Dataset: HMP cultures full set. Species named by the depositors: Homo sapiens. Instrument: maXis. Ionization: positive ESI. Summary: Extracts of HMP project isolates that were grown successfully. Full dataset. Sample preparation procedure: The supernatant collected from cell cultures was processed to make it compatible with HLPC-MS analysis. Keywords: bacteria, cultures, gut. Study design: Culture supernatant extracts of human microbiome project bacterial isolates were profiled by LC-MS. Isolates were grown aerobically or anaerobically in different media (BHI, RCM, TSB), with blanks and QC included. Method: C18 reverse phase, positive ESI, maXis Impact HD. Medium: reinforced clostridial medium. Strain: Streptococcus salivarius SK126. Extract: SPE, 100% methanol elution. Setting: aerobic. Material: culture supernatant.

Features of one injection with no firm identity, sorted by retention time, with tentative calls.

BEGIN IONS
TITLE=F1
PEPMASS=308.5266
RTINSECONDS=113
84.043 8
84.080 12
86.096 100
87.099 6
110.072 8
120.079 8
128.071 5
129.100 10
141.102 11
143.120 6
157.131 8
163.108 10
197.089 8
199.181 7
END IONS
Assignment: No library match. Formula: undetermined. Low-mass fragments fit 86.096 C5H12N+, 84.080 C5H10N+.

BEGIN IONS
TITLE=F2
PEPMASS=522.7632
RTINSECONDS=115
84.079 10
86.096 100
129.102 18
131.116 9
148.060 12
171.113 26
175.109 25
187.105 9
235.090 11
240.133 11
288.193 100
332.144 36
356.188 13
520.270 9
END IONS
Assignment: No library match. Formula: undetermined. Low-mass fragments fit 86.096 C5H12N+.

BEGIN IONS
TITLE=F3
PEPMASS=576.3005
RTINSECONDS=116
110.070 21 C5H8N3+
155.093 17 C6H11N4O+
217.120 37
235.118 17
245.129 17 C19H17+
266.125 27 C11H16N5O3+
288.191 35 C13H26N3O4+
314.172 100
315.174 18
331.163 13 C18H23N2O4+
419.718 29
420.220 14 C20H30N5O5+
428.214 17
576.299 42 precursor
END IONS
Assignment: Ion formula probably C28H42N5O8+. A better scan would help confirm this. Estimated probability 0.58.

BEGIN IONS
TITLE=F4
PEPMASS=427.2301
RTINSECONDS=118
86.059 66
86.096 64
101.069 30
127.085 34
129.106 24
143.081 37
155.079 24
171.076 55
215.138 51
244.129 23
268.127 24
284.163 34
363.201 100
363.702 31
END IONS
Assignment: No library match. Formula: undetermined. Low-mass fragments fit 101.069 C4H9N2O+, 86.096 C5H12N+, 86.059 C4H8NO+.

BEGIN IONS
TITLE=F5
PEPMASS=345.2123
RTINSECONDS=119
84.080 60 C5H10N+
85.085 22
86.095 100 C5H12N+
96.079 30 C6H10N+
110.072 30
120.063 28
120.081 72
129.101 32
130.064 39 C9H8N+
132.102 28 C6H14NO2+
186.125 98
214.119 77
231.172 31 C14H21N3+•
345.208 20 precursor
END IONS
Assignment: C15H29N4O5+; most likely C15H28N4O5 as [M+H]+. No structure assigned. A better scan would help confirm this. Estimated probability 0.90.

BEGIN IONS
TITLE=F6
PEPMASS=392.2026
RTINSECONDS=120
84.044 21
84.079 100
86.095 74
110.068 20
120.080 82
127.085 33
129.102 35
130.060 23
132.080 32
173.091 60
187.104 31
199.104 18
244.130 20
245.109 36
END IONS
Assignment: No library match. Formula: undetermined. Low-mass fragments fit 132.080 C9H10N+, 86.095 C5H12N+, 84.079 C5H10N+, 84.044 C4H6NO+.

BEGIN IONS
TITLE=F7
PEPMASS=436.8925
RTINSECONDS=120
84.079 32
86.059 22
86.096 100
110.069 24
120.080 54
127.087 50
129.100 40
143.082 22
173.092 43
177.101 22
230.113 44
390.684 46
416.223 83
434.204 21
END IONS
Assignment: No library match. Formula: undetermined. Low-mass fragments fit 127.087 C6H11N2O+, 86.096 C5H12N+, 86.059 C4H8NO+.

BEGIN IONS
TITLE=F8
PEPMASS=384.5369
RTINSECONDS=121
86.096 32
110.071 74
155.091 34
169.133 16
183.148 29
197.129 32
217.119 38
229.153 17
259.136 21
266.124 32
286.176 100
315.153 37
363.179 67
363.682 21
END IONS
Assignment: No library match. Formula: undetermined. Low-mass fragments fit 86.096 C5H12N+.

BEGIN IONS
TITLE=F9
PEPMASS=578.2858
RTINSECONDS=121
110.070 17 C5H8N3+
120.047 70 C4H10NOS+
148.042 36 C5H10NO2S+
185.092 20 C8H13N2O3+
217.120 21
229.155 100 C11H21N2O3+
314.171 75
332.127 34
350.138 88 C13H24N3O6S+
376.190 70
419.720 17
514.287 17
576.298 34
578.286 46 precursor
END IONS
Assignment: C24H44N5O9S+; most likely C24H43N5O9S as [M+H]+. No structure assigned. Estimated probability 0.84.
Possible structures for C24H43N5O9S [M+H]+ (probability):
  CC(C)CC(NC(=O)C1CCCN1C(=O)C(CCS(C)=O)NC(=O)C(NC(=O)C(N)C(C)O)C(C)O)C(=O)O (in silico): 7%
  CCC(C)C(NC(=O)C1CCCN1C(=O)C(CCS(C)=O)NC(=O)C(NC(=O)C(N)C(C)O)C(C)O)C(=O)O (in silico): 3%
  none of these: 90%

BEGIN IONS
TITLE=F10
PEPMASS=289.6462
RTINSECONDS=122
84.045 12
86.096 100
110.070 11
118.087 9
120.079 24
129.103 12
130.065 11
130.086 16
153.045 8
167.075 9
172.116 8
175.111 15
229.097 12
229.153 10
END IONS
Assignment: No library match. Formula: undetermined. Low-mass fragments fit 86.096 C5H12N+, 84.045 C4H6NO+.

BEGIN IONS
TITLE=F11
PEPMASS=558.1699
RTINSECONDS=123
84.081 25 C5H10N+
86.096 30 C5H12N+
110.071 19 C5H8N3+
120.080 100
122.027 22 C3H8NO2S+
129.100 18
171.075 18 C7H11N2O3+
195.027 28
221.130 20
411.106 32
522.145 18 C22H28N5O6S2+ (2 H2O lost)
530.168 24 C21H32N5O7S2+ (CO lost)
540.159 44 C22H30N5O7S2+ (H2O lost)
558.170 59 precursor
END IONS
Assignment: C22H32N5O8S2+; most likely C22H31N5O8S2 as [M+H]+. No structure assigned. Estimated probability 0.80.

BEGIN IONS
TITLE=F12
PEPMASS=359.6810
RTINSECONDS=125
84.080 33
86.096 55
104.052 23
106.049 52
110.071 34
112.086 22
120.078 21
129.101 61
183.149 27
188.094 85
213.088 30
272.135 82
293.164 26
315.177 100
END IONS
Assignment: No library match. Formula: undetermined. Low-mass fragments fit 106.049 C3H8NO3+, 86.096 C5H12N+, 84.080 C5H10N+.

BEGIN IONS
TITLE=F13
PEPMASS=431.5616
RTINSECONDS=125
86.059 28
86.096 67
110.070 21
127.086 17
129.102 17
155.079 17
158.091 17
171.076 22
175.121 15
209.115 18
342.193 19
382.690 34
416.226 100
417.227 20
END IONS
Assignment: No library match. Formula: undetermined. Low-mass fragments fit 86.096 C5H12N+, 86.059 C4H8NO+.

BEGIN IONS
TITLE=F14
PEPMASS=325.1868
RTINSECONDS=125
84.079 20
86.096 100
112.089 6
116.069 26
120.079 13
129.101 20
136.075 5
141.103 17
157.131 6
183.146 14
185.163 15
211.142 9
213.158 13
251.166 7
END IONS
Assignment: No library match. Tentative formulas, best first: C15H25N4O4+ (score 0.13, explains 68%). Low-mass fragments fit 116.069 C5H10NO2+, 86.096 C5H12N+.

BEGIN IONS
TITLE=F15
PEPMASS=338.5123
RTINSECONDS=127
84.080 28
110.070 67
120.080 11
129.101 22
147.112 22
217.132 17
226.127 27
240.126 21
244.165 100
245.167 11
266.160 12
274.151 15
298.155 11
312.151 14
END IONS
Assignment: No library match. Formula: undetermined. Low-mass fragments fit 84.080 C5H10N+.

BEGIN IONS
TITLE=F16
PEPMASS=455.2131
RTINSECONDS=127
84.044 9 C4H6NO+
84.080 3
86.059 4
86.096 5 C5H12N+
127.086 16 C6H11N2O+
129.102 5
155.080 14 C7H11N2O2+
169.132 4 C9H17N2O+
215.139 100 C10H19N2O3+
216.141 9
241.083 4
286.176 3
302.172 3
338.132 3
END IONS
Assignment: Ion formula probably C20H31N4O8+. Estimated probability 0.55.
Possible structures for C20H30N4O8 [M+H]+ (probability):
  CC(C)C(NC(=O)C1CCCN1C(=O)C(CCC(=O)O)NC(=O)C1CCC(=O)N1)C(=O)O (in silico): 11%
  none of these: 89%

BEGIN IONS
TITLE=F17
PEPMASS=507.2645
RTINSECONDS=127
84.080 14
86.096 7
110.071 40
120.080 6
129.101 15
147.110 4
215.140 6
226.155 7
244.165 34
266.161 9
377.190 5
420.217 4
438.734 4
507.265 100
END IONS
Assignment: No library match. Formula: undetermined. Low-mass fragments fit 86.096 C5H12N+, 84.080 C5H10N+.

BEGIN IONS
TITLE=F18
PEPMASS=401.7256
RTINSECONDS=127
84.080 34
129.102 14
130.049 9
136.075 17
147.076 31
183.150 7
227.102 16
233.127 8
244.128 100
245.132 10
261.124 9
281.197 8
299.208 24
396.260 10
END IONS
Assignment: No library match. Formula: undetermined. Low-mass fragments fit 130.049 C5H8NO3+, 84.080 C5H10N+.

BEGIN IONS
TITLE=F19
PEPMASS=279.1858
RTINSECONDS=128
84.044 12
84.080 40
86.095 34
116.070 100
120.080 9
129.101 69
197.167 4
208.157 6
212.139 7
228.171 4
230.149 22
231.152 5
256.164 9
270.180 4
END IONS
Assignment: Ion formula probably C19H23N2+. A better scan would help confirm this. Much of the strong signal is not assigned to this ion.

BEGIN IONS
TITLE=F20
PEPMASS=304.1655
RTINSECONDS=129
86.096 17 C5H12N+
130.064 13 C9H8N+
132.080 24 C9H10N+
142.064 11 C10H8N+
144.080 13 C10H10N+
146.060 20 C9H8NO+
159.091 52 C10H11N2+
170.059 11 C11H8NO+
188.070 81 C11H10NO2+
189.073 7
205.097 100 C11H13N2O2+ (C5H9NO lost)
206.100 14
287.139 29 C16H19N2O3+ (NH3 lost)
304.166 19 precursor
END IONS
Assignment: Tentatively tryptophylvaline, CC(C)C(NC(=O)C(N)Cc1c[nH]c2ccccc12)C(=O)O or a related isomer (C16H21N3O3, [M+H]+). Estimated probability 0.55.
Possible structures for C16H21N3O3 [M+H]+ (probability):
  tryptophylvaline, CC(C)C(NC(=O)C(N)Cc1c[nH]c2ccccc12)C(=O)O: 55%
  Val-trp, CC(C)C(N)C(=O)NC(Cc1c[nH]c2ccccc12)C(=O)O: 11%
  none of these: 34%

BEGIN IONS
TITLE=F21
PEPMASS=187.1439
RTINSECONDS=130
84.080 99 C5H10N+
85.083 9
86.096 100 C5H12N+
87.097 6
96.042 4
101.106 3
113.081 3
118.059 3
129.102 34
130.105 4
132.099 3
141.111 7
170.100 3
187.143 4 precursor
END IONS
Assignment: C9H19N2O2+; most likely C9H18N2O2 as [M+H]+. No structure assigned. A better scan would help confirm this. Estimated probability 0.71.

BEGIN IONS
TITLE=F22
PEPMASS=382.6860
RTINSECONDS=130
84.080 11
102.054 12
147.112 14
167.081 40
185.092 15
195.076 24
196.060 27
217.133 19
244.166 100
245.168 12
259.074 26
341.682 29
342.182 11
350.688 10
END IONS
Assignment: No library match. Formula: undetermined. Low-mass fragments fit 102.054 C4H8NO2+, 84.080 C5H10N+.

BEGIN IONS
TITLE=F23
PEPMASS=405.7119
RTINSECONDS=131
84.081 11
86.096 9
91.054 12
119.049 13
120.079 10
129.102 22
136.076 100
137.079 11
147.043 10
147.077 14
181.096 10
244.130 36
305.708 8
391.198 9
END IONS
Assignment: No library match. Formula: undetermined. Low-mass fragments fit 91.054 C7H7+, 86.096 C5H12N+, 84.081 C5H10N+.

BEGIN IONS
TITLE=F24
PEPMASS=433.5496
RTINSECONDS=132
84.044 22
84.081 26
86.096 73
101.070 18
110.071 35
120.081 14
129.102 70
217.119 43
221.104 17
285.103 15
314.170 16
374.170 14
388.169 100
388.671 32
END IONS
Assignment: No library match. Formula: undetermined. Low-mass fragments fit 101.070 C4H9N2O+, 86.096 C5H12N+, 84.081 C5H10N+, 84.044 C4H6NO+.

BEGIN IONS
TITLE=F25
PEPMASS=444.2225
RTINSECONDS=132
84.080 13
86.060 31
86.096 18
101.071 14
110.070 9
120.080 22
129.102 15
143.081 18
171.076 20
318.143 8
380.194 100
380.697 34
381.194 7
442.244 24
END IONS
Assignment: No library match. Formula: undetermined. Low-mass fragments fit 101.071 C4H9N2O+, 86.096 C5H12N+, 86.060 C4H8NO+, 84.080 C5H10N+.

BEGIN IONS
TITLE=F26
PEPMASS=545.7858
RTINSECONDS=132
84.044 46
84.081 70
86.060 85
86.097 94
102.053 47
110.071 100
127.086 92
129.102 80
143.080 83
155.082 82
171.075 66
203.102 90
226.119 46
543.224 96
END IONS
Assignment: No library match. Formula: undetermined. Low-mass fragments fit 86.097 C5H12N+, 86.060 C4H8NO+, 84.081 C5H10N+, 84.044 C4H6NO+.

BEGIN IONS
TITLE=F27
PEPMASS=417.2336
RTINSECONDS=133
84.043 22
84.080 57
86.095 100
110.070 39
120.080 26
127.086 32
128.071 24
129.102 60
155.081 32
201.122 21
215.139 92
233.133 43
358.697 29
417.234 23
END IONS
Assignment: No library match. Formula: undetermined. Low-mass fragments fit 128.071 C6H10NO2+, 86.095 C5H12N+, 84.080 C5H10N+.

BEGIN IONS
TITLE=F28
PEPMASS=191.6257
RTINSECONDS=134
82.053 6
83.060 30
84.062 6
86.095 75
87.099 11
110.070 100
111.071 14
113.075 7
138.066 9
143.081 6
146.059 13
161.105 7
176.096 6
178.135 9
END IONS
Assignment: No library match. Formula: undetermined.

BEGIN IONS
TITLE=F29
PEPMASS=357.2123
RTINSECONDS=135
84.043 46 C4H6NO+
84.080 34 C5H10N+
86.096 100 C5H12N+
102.054 28 C4H8NO2+
115.086 15 C5H11N2O+
129.101 76
130.049 28 C5H8NO3+
148.059 83 C5H10NO4+
198.124 14 C9H16N3O2+
213.145 18
226.118 75 C10H16N3O3+
261.144 17 C11H21N2O5+ (C5H8N2 lost)
339.201 25 C16H27N4O4+ (H2O lost)
342.248 15
END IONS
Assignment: C16H29N4O5+; most likely C16H28N4O5 as [M+H]+. No structure assigned. Estimated probability 0.87.
